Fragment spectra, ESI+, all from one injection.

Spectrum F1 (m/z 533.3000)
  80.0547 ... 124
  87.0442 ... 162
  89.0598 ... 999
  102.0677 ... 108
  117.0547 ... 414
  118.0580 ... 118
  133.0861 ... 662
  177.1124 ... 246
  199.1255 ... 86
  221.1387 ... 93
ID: [M+NH4]+ of C22H42O13; a weak lead is COC(=O)COCCOCCOCCOCCOCCOCCOCCOCCOCC(=O)OC or something close to it. Likely class: Carboxylic acids and derivatives. The selected precursor is its M+1 isotope peak. (p = 0.50). tR 5.6 min.

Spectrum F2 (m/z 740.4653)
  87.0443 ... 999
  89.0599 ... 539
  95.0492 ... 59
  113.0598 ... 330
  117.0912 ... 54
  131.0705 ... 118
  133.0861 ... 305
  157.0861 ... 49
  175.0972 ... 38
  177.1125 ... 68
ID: [M+NH4]+ of C32H66O17; best candidate, uncertain: HO-PEG16-OH, OCCOCCOCCOCCOCCOCCOCCOCCOCCOCCOCCOCCOCCOCCOCCOCCO. Likely class: Organooxygen compounds. (p = 0.60). tR 5.6 min.
Candidates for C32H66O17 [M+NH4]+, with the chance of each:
  HO-PEG16-OH, OCCOCCOCCOCCOCCOCCOCCOCCOCCOCCOCCOCCOCCOCCOCCOCCO: 0.60
  CCOC(O)COCCOCCOCCOCCOCCOCCOCCOCCOCCOCCOCCOCCOCCOCCO: 0.05
  not listed: 0.35
Assigned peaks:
  87.0443 C4H7O2+
  89.0599 C4H9O2+
  95.0492 C6H7O+
  113.0598 C6H9O2+
  117.0912 C6H13O2+
  131.0705 C6H11O3+
  133.0861 C6H13O3+
  157.0861 C8H13O3+
  177.1125 C8H17O4+

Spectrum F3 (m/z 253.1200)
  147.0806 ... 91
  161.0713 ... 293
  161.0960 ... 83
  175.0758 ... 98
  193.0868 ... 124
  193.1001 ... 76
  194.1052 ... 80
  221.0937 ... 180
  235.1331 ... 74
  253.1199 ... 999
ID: Losses from the precursor: CH4O to 221.0937. Small ions: 161.0960 C11H13O+. tR 5.7 min.

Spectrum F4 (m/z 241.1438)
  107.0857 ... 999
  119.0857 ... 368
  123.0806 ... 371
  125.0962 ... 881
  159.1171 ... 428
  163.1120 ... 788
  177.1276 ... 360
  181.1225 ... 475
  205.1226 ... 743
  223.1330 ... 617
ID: C13H21O4+; most likely C13H20O4 as [M+H]+. No structure assigned. (p = 0.86). tR 5.6 min.
Assigned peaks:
  107.0857 C8H11+
  119.0857 C9H11+
  123.0806 C8H11O+
  125.0962 C8H13O+
  159.1171 C12H15+
  163.1120 C11H15O+
  177.1276 C12H17O+
  181.1225 C11H17O2+
  205.1226 C13H17O2+
  223.1330 C13H19O3+

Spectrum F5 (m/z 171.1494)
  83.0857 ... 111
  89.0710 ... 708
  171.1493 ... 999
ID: C9H19N2O+; most likely C9H18N2O as [M+H]+. No structure assigned. (p = 0.93). tR 5.6 min.
Candidates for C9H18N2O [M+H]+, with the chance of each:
  2-amino-N-cyclohexylpropanamide, CC(N)C(=O)NC1CCCCC1: 0.08
  2-(methylamino)-N-(1-methylcyclopentyl)acetamide, CNCC(=O)NC1(C)CCCC1: 0.04
  1-Cyclohexyl-3-ethylurea, CCNC(=O)NC1CCCCC1: 0.04
  not listed: 0.84
Assigned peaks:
  83.0857 C6H11+
  89.0710 C3H9N2O+
  171.1493 precursor

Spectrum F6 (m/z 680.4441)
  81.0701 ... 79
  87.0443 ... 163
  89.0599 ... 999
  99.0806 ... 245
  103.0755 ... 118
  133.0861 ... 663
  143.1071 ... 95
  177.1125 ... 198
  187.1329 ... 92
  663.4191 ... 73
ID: [M+NH4]+ of C30H62O15; a weak lead is OCCOCCOCCOCCOCCOCCOCCCCOCCOCCOCCOCCOCCOCCOCCO or something close to it. Likely class: Organooxygen compounds. (p = 0.51). tR 5.6 min.
Candidates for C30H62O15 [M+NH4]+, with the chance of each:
  CCOCCOCCOCCOCCOCCOCCOCCOCCOCCOCCOCCOCCOCCOCCO: 0.30
  OCCOCCOCCOCCOCCOCCOCCCCOCCOCCOCCOCCOCCOCCOCCO: 0.17
  not listed: 0.53
Assigned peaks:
  81.0701 C6H9+
  87.0443 C4H7O2+
  89.0599 C4H9O2+
  99.0806 C6H11O+
  103.0755 C5H11O2+
  133.0861 C6H13O3+
  143.1071 C8H15O2+
  177.1125 C8H17O4+
  187.1329 C10H19O3+

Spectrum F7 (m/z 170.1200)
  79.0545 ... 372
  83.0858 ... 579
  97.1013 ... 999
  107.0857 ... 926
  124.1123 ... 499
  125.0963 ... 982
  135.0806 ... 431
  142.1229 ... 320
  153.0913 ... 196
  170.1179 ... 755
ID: C9H16NO2+; most likely C9H15NO2 as [M+H]+. No structure assigned. (p = 0.81). tR 5.6 min.
Assigned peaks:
  79.0545 C6H7+
  83.0858 C6H11+
  97.1013 C7H13+
  107.0857 C8H11+
  124.1123 C8H14N+
  125.0963 C8H13O+
  135.0806 C9H11O+
  142.1229 C8H16NO+
  153.0913 C9H13O2+
  170.1179 precursor

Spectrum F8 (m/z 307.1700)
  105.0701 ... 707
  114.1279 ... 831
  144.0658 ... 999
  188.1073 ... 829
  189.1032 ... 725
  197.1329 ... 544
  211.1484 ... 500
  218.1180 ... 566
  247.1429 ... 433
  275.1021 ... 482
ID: Likely calcium adduct ion: CaC15H27N2O2+. (p = 0.52). tR 5.6 min.

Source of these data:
Source given for the study: environmental samples
Acquired on: Q Exactive
Material: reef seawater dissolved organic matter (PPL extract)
Setting: coral reef, Moorea
Extract: solid-phase extraction (PPL)
Title: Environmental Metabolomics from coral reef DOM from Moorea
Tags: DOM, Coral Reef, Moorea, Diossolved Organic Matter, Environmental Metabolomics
